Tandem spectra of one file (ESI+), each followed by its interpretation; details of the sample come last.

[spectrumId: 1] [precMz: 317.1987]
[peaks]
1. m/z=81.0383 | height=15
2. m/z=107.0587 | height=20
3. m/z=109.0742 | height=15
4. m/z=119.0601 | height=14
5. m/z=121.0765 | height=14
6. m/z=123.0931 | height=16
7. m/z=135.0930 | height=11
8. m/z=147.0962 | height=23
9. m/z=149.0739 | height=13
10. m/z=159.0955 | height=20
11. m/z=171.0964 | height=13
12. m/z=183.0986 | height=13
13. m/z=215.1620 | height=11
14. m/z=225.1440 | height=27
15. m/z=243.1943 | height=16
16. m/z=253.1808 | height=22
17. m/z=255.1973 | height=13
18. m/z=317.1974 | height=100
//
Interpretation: Fragments with one fitting formula: 119.0601 C7H7N2+. Observed at 5.2 min.

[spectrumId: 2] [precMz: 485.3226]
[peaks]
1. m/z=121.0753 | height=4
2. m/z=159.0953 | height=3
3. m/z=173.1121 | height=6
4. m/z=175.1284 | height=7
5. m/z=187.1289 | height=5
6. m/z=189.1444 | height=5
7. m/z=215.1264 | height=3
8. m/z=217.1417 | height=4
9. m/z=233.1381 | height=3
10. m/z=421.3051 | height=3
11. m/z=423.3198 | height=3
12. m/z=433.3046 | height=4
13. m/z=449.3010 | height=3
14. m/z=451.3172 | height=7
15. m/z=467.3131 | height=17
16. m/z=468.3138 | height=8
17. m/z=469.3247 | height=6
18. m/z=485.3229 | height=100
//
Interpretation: Neutral losses: 2 H2O to 449.3010, CH2O2 + H2O to 421.3051. Observed at 4.7 min.

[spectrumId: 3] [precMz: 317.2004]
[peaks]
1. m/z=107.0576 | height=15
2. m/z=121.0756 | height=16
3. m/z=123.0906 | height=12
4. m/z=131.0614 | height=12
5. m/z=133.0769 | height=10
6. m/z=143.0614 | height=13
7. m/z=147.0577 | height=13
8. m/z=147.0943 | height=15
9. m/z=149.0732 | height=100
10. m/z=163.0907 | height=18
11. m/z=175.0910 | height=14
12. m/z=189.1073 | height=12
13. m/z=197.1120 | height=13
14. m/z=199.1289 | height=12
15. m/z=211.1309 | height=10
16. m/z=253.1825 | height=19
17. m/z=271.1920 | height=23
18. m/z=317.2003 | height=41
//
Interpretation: Fragments with one fitting formula: 121.0756 C7H9N2+. Observed at 4.3 min.

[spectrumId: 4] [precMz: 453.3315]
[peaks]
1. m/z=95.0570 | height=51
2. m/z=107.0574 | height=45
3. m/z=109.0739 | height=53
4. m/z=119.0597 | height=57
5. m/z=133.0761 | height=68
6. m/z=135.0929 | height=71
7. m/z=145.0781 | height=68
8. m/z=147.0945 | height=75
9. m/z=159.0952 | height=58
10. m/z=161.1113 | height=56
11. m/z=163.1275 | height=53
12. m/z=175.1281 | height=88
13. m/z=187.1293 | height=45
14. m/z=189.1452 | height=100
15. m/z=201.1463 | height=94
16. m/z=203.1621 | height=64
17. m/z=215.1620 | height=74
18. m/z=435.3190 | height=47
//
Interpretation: Neutral losses: H2O to 435.3190. Observed at 5.0 min.

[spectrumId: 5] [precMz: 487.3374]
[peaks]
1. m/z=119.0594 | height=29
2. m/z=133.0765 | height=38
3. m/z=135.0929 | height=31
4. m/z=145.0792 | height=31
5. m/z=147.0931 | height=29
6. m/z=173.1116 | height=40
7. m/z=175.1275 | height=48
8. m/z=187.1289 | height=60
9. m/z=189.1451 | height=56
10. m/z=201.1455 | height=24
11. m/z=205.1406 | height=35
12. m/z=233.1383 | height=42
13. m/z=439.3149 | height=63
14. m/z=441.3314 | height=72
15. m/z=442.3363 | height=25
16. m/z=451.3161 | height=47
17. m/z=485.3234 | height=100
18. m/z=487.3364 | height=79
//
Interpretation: Neutral losses: 2 H2O to 451.3161, CH2O2 to 441.3314. Observed at 4.5 min.

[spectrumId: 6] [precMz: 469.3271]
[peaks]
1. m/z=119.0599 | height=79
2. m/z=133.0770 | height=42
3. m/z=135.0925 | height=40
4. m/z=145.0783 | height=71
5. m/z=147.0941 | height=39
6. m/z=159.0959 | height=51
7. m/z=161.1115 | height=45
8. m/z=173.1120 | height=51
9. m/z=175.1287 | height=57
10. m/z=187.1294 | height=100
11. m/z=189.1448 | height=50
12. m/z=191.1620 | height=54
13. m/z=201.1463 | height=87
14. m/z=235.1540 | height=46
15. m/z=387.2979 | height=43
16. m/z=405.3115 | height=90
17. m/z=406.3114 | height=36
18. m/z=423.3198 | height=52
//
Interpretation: Neutral losses: CH2O2 to 423.3198. Fragments with one fitting formula: 119.0599 C7H7N2+. Observed at 4.9 min.

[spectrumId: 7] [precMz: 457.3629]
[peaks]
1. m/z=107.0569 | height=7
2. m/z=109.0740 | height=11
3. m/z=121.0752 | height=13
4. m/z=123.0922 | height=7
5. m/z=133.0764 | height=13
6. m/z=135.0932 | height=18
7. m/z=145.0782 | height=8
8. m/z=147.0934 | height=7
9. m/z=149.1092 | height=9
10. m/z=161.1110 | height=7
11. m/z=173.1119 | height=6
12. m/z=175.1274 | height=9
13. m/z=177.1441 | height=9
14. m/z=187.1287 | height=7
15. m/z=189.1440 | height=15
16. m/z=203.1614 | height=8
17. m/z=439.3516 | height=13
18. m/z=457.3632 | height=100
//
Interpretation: Neutral losses: H2O to 439.3516. Fragments with one fitting formula: 123.0922 C7H11N2+. Observed at 5.3 min.

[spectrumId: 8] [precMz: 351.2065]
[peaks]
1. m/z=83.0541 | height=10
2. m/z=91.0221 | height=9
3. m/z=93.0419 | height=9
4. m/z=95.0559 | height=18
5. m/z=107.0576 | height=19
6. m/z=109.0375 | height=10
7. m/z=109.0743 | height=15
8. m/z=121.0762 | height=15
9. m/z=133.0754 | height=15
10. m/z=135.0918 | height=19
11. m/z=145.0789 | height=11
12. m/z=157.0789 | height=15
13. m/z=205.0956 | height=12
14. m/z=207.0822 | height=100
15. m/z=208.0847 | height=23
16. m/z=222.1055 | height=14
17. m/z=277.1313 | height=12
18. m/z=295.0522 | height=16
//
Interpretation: Tentative composition C22H27N2O2+. A better scan would help confirm this. Observed at 4.4 min.

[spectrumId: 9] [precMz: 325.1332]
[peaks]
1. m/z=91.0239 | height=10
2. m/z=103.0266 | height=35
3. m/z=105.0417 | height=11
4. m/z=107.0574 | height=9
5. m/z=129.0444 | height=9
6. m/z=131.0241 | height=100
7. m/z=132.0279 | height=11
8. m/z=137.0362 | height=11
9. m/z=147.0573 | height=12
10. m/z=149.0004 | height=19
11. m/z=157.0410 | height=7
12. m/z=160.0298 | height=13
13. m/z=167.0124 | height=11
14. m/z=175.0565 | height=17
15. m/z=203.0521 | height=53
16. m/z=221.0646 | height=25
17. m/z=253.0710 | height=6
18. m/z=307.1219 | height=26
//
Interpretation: Neutral losses: H2O to 307.1219. Fragments with one fitting formula: 129.0444 C8H5N2+. Formula candidates: C14H21N4O3S+, score 0.21. Observed at 4.8 min.

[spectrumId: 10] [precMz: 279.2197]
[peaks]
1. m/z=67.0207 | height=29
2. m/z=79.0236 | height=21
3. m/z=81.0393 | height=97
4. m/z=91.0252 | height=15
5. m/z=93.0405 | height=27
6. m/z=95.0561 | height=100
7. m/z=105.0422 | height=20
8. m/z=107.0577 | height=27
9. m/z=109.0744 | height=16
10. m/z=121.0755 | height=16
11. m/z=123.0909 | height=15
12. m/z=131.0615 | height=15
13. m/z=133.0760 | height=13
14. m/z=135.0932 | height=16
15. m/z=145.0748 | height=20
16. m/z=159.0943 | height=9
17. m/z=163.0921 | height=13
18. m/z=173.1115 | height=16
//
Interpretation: No confident match or formula. Observed at 5.1 min.

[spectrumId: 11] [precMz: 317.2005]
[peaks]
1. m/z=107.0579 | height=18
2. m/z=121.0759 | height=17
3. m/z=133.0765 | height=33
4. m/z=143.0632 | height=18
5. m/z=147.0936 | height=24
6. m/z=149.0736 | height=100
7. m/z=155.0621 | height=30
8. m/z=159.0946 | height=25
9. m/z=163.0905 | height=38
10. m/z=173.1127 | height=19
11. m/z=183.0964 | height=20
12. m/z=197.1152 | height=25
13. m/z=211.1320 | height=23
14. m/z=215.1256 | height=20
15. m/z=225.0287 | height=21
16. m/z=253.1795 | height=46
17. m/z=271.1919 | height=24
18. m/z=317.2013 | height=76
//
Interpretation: Fragments with one fitting formula: 121.0759 C7H9N2+. Observed at 4.8 min.

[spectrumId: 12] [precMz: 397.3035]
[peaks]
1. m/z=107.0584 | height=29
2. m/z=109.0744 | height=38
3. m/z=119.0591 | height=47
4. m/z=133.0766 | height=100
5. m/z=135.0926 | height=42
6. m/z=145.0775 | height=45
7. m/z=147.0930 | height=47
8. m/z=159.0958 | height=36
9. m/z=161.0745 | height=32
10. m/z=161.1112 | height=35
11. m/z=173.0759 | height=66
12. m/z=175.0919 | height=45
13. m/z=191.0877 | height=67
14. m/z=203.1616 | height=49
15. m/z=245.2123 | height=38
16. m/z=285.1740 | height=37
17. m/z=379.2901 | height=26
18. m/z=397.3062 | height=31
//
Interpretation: Unassigned. Observed at 4.2 min.

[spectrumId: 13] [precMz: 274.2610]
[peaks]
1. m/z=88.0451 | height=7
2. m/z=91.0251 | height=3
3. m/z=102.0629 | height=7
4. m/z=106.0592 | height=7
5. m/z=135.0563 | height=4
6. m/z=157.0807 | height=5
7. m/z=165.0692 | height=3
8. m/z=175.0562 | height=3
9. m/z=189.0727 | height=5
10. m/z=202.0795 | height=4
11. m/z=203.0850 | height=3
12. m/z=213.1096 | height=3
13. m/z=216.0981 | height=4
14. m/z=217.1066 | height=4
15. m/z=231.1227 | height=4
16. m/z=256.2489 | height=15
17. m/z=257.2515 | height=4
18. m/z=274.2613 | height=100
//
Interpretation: Neutral losses: H2O to 256.2489. Observed at 4.2 min.

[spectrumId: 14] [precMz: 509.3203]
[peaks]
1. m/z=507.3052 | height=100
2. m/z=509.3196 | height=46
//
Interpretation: Formula candidates: C25H46N2NaO7+, score 0.16. Observed at 4.6 min.

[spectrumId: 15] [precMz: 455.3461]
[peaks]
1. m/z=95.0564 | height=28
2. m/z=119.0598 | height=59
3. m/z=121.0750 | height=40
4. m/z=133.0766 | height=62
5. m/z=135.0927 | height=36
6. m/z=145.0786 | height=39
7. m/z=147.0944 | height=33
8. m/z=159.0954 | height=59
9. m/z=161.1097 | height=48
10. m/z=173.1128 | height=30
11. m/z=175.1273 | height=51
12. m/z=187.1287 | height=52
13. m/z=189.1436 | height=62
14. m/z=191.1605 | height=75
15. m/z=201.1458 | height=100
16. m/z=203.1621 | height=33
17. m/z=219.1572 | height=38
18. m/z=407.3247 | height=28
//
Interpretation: No annotation. Observed at 4.6 min.

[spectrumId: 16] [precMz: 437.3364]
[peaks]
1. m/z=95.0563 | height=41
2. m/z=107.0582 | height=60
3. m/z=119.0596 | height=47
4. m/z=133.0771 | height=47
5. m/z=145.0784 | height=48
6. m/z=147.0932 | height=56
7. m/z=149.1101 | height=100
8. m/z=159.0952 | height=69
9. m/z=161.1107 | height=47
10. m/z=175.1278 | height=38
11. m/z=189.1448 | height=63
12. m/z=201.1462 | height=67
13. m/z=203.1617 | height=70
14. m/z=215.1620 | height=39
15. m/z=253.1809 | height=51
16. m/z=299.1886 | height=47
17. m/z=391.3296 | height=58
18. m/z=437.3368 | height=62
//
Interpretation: Neutral losses: CH2O2 to 391.3296. Observed at 5.1 min.

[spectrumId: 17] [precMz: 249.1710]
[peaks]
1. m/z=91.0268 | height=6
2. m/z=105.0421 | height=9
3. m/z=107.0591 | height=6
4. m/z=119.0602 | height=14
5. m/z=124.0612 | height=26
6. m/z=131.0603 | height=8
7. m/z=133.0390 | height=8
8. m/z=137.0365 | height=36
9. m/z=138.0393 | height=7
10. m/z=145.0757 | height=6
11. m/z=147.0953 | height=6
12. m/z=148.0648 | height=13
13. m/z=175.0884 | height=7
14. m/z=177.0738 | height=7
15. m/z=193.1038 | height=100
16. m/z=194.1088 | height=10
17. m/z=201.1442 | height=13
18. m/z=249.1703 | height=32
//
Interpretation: Fragments with one fitting formula: 131.0603 C8H7N2+, 119.0602 C7H7N2+. Observed at 5.1 min.

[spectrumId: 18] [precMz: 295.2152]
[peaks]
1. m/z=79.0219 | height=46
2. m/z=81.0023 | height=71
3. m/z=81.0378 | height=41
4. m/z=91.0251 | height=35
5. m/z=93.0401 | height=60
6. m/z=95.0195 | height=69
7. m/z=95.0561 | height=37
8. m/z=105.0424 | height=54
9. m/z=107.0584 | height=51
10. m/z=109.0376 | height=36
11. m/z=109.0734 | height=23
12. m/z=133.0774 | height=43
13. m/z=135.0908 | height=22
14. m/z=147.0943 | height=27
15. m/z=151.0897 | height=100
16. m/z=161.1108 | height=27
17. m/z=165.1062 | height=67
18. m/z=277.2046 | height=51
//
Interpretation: Neutral losses: H2O to 277.2046. Observed at 5.2 min.

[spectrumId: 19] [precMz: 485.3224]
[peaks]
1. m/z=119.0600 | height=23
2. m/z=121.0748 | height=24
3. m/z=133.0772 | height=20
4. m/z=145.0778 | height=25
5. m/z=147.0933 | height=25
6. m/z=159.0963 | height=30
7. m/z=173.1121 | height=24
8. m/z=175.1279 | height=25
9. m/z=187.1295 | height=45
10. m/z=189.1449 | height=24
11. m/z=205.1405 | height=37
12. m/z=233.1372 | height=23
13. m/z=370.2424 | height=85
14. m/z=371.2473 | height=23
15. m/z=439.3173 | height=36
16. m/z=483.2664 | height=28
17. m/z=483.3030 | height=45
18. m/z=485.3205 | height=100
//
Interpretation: Fragments with one fitting formula: 119.0600 C7H7N2+. Observed at 4.3 min.

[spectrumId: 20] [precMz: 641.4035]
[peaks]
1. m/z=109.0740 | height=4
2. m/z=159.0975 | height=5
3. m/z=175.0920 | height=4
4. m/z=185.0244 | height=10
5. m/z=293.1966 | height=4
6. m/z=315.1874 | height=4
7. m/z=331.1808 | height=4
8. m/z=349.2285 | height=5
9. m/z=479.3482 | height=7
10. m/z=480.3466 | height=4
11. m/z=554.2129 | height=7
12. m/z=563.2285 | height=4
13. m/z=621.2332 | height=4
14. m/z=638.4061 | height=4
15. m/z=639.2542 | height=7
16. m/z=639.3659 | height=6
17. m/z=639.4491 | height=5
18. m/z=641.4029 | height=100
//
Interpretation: Tentative composition C36H58NaO8+. A better scan would help confirm this. Observed at 4.9 min.

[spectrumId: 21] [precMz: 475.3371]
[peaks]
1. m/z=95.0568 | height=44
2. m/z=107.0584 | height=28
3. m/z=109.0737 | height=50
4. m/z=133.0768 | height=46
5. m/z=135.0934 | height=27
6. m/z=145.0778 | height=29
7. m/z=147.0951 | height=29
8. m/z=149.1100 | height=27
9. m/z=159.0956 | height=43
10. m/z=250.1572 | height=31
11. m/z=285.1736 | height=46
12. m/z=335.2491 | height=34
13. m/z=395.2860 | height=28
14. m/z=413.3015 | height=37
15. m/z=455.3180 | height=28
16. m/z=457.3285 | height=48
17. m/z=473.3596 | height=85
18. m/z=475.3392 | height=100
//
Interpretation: No annotation. Observed at 4.2 min.

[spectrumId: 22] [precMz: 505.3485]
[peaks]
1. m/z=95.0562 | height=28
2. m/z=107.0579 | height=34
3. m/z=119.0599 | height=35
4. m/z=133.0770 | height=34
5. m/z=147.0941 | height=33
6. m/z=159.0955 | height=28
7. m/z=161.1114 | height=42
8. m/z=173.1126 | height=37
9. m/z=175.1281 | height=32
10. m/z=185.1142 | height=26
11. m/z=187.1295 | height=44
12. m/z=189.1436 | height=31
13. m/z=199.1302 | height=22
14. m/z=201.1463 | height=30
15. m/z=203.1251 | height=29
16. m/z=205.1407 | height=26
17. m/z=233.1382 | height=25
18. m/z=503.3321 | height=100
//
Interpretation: Fragments with one fitting formula: 119.0599 C7H7N2+. Observed at 4.2 min.

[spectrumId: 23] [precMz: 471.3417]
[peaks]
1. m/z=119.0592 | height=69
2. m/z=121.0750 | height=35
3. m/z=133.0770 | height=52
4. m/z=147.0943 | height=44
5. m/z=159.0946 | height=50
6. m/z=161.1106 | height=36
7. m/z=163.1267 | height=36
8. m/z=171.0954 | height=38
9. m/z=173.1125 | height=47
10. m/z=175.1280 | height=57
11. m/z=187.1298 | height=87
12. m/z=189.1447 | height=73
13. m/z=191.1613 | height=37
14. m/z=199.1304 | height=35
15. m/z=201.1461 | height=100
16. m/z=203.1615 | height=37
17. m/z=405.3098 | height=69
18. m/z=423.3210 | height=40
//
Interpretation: No annotation. Observed at 4.8 min.

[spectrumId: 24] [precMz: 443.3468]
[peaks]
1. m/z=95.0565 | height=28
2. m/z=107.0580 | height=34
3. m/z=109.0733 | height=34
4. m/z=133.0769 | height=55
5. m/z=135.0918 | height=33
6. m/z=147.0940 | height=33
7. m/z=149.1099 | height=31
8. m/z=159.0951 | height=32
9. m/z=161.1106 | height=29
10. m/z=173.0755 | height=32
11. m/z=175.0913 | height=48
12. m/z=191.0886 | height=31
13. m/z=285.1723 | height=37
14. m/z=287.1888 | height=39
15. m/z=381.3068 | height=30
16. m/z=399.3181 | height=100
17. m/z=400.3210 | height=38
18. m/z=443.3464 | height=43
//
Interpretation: Fragments with one fitting formula: 135.0918 C8H11N2+. Observed at 4.8 min.

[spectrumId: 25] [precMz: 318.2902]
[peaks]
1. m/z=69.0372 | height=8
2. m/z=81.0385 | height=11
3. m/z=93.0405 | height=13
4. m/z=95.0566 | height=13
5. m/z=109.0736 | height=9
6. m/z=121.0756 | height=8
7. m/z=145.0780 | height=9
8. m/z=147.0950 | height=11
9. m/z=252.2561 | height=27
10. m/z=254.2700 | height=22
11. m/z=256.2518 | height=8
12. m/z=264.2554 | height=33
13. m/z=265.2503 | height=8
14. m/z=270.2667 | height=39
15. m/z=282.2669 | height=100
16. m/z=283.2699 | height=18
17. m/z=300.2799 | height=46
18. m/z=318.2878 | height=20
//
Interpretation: Neutral losses: H2O to 300.2799. Fragments with one fitting formula: 121.0756 C7H9N2+. Observed at 4.7 min.

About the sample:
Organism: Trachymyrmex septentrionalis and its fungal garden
Acquired on: impact HD
Material: fungus garden
Latitude and longitude as deposited: 39.92 N, 74.52 W
Extract: dichloromethane:methanol 2:1
Data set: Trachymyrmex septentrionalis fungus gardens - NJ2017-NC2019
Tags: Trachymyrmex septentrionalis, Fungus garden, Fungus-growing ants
